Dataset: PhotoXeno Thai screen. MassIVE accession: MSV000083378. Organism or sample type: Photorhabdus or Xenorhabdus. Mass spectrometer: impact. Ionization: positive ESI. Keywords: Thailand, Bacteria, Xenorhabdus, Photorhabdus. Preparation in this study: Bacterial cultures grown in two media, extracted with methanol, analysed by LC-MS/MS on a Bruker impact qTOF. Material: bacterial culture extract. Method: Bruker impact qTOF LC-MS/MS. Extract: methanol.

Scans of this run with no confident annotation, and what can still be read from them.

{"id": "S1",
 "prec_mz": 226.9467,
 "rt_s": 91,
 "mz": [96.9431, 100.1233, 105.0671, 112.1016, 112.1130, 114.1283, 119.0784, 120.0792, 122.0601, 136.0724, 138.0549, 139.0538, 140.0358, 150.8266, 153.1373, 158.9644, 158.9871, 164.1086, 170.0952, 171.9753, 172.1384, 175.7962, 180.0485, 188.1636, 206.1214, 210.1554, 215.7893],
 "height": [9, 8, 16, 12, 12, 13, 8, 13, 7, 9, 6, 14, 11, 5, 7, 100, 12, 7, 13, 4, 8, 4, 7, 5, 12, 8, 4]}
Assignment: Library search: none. No formula scored well.

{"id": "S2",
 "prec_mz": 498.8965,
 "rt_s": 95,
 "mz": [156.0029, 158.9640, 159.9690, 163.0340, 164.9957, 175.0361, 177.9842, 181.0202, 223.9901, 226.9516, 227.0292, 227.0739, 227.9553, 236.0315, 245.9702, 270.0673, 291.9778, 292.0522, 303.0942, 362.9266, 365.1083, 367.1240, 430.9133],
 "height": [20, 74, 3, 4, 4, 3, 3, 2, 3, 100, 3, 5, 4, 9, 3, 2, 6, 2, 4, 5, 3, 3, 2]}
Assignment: Likely inorganic or metal-containing ion.

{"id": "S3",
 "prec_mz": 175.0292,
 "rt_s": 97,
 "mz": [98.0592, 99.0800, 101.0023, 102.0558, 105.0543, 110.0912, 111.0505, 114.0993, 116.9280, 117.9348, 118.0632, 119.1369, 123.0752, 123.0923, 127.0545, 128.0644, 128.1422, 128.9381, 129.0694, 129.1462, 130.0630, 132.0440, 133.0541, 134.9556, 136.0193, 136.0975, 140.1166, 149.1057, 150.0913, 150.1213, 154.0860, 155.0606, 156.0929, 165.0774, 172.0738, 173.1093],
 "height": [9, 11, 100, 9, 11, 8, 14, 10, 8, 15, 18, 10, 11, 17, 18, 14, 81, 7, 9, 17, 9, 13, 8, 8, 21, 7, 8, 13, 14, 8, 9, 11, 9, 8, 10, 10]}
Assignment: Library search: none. No formula scored well. By mass alone: 102.0558 C4H8NO2+.

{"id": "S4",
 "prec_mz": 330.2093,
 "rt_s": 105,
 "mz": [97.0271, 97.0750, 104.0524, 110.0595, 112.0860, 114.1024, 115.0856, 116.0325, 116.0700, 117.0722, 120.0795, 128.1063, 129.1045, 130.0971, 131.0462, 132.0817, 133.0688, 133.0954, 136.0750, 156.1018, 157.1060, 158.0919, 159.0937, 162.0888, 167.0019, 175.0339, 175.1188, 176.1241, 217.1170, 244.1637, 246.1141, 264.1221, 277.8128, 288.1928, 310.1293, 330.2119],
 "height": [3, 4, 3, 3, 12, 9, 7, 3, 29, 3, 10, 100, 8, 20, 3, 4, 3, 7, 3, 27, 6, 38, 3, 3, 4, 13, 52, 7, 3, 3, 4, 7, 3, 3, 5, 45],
 "ion": ["", "", "", "", "C5H10N3+", "C5H12N3+", "C5H11N2O+", "", "C5H10NO2+", "", "C8H10N+", "C7H14NO+", "", "C5H12N3O+", "", "C9H10N+ (C5H18N4O4 lost)", "", "C5H13N2O2+ (C9H15N3O2 lost)", "", "C8H14NO2+ (C6H14N4O2 lost)", "", "C6H12N3O2+ (C8H16N2O2 lost)", "", "", "", "", "C6H15N4O2+ (C8H13NO2 lost)", "", "", "", "", "", "", "", "", "C14H28N5O4+ (precursor)"]}
Assignment: Likely formula C14H27N5O4 ([M+H]+, ion C14H28N5O4+).

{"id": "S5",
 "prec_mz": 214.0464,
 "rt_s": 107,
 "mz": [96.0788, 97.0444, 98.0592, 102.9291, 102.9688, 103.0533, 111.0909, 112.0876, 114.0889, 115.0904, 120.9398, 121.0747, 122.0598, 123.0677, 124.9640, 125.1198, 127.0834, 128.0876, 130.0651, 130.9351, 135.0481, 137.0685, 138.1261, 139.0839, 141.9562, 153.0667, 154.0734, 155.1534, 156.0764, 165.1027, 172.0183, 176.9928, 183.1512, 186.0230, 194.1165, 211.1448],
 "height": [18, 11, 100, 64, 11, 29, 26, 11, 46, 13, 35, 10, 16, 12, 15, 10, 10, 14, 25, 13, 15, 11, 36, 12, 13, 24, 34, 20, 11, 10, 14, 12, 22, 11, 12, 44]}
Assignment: Best ion formula, uncertain: C10H9NNaO3+. This ion alone may not settle the call. Some main peaks are unassigned, so the spectrum may be mixed.

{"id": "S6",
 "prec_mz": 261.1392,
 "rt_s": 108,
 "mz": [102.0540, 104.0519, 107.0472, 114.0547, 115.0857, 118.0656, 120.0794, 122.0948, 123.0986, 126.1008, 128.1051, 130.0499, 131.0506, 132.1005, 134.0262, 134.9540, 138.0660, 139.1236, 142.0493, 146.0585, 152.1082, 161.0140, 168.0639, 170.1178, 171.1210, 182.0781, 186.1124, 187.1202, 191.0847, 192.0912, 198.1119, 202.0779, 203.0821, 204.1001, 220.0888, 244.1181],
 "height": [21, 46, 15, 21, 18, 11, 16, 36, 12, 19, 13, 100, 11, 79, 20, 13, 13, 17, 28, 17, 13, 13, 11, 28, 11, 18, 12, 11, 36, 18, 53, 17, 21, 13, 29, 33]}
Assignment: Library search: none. No formula scored well. By mass alone: 139.1236 C8H15N2+, 115.0857 C5H11N2O+, 102.0540 C4H8NO2+.

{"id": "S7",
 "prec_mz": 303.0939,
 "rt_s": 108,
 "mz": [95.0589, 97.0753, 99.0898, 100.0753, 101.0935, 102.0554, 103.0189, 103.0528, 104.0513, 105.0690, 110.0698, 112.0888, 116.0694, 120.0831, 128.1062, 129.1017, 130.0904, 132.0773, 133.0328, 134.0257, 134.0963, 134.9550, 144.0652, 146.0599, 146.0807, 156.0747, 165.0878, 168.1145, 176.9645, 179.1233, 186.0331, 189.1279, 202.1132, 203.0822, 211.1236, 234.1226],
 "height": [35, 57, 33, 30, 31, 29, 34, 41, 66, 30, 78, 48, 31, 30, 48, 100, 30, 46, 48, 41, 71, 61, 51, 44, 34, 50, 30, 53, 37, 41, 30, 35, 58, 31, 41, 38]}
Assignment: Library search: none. No formula scored well. By mass alone: 116.0694 C5H10NO2+, 102.0554 C4H8NO2+, 99.0898 C5H11N2+.

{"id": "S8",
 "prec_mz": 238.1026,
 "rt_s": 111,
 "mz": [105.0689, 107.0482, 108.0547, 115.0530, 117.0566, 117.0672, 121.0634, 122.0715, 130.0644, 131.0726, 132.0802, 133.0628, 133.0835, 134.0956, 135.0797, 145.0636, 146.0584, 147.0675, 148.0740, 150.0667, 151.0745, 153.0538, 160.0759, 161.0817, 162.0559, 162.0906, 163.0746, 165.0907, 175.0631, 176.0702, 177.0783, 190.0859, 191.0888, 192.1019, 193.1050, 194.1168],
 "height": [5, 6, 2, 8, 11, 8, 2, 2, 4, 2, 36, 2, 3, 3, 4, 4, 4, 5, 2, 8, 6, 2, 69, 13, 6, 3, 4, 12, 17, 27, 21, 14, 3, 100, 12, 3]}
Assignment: Best ion formula, uncertain: C10H17NNaO4+. This ion alone may not settle the call.

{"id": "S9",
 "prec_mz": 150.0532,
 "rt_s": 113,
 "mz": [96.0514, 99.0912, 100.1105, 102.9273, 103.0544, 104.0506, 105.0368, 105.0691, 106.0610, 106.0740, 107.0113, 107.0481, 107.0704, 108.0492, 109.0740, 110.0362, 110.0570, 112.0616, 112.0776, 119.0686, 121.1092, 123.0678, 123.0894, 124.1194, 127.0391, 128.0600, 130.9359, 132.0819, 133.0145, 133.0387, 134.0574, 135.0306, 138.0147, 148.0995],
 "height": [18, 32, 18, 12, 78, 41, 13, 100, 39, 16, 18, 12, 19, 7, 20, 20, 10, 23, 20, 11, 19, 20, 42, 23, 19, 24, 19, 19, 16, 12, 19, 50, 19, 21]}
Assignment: Best ion formula, uncertain: C8H8NO2+. Some main peaks are unassigned, so the spectrum may be mixed.

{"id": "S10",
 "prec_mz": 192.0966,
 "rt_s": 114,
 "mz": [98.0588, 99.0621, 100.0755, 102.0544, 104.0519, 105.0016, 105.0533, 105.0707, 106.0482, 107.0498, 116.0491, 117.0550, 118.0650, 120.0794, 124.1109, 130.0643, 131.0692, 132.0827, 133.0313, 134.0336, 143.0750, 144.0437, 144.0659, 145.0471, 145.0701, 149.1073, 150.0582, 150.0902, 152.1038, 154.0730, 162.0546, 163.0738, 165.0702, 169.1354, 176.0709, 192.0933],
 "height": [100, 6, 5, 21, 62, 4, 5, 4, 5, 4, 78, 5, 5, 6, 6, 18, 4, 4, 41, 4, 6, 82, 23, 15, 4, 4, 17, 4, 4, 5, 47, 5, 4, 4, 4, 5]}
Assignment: Best ion formula, uncertain: C9H15NNaO2+. This ion alone may not settle the call. Some main peaks are unassigned, so the spectrum may be mixed.

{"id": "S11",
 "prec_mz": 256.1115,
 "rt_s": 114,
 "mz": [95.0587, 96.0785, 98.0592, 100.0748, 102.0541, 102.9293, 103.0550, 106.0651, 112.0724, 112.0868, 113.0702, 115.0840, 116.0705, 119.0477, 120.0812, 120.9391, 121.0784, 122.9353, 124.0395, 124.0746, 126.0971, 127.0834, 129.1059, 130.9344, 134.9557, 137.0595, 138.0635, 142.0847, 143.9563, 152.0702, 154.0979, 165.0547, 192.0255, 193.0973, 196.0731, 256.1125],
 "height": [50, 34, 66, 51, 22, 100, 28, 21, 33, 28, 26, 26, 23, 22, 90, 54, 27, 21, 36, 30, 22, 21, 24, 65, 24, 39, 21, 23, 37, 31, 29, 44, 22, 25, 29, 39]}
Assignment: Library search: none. No formula scored well. By mass alone: 116.0705 C5H10NO2+, 115.0840 C5H11N2O+, 102.0541 C4H8NO2+.

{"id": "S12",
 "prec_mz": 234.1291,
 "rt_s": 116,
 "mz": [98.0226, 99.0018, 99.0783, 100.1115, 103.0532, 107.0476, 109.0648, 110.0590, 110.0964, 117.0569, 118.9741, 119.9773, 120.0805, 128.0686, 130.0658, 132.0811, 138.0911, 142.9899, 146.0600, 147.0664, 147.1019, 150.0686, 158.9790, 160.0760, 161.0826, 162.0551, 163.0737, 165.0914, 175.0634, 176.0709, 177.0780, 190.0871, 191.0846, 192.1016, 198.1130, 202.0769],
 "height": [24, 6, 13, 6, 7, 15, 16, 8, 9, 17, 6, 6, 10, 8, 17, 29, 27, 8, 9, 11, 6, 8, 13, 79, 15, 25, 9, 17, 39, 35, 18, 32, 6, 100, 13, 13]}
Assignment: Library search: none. No formula scored well. By mass alone: 110.0964 C7H12N+, 100.1115 C6H14N+.

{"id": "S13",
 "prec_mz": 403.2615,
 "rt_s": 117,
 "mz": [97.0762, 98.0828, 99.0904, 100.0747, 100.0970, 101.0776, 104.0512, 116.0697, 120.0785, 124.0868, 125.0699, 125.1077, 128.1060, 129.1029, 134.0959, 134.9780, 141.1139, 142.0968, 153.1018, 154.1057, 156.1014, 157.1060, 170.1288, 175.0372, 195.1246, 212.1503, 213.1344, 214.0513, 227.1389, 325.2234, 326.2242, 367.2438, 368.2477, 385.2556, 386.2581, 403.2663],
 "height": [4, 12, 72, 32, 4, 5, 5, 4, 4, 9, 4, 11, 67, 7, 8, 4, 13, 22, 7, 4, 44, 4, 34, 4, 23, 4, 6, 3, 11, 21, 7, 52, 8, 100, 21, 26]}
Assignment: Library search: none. No formula scored well. Precursor loses 2 H2O to 367.2438. By mass alone: 125.1077 C7H13N2+, 99.0904 C5H11N2+.

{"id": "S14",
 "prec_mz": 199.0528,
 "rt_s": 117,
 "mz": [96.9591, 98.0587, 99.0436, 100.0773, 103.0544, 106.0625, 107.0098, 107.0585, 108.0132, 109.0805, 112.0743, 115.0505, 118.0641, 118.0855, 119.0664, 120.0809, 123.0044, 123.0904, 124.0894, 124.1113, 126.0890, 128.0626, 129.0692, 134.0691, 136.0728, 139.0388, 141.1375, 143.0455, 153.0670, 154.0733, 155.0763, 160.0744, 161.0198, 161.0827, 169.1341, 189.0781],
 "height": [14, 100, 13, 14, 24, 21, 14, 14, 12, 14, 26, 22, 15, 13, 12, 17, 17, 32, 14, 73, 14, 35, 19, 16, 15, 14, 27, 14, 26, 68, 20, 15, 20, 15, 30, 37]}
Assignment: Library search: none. No formula scored well.

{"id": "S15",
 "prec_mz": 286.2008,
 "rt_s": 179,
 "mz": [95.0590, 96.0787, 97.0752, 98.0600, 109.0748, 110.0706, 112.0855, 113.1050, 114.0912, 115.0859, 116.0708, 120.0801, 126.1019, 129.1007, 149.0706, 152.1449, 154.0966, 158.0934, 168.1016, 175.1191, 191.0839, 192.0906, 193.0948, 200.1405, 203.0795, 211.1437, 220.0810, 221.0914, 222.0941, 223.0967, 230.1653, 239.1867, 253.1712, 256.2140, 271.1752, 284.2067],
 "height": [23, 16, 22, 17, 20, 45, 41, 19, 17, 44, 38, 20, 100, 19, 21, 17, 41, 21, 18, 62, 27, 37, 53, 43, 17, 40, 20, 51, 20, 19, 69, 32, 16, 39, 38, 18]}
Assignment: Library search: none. No formula scored well. By mass alone: 116.0708 C5H10NO2+, 113.1050 C6H13N2+.

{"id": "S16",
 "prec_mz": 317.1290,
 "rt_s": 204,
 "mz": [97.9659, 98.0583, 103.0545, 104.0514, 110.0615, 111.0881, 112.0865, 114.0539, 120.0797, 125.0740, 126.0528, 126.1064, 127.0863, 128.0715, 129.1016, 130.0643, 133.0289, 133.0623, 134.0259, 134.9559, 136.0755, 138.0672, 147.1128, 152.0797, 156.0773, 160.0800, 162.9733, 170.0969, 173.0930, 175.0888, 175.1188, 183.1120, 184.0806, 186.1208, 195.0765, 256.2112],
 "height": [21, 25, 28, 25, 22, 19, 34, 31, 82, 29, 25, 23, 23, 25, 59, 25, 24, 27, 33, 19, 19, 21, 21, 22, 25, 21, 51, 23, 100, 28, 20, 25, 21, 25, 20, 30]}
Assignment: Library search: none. No formula scored well. By mass alone: 128.0715 C6H10NO2+.
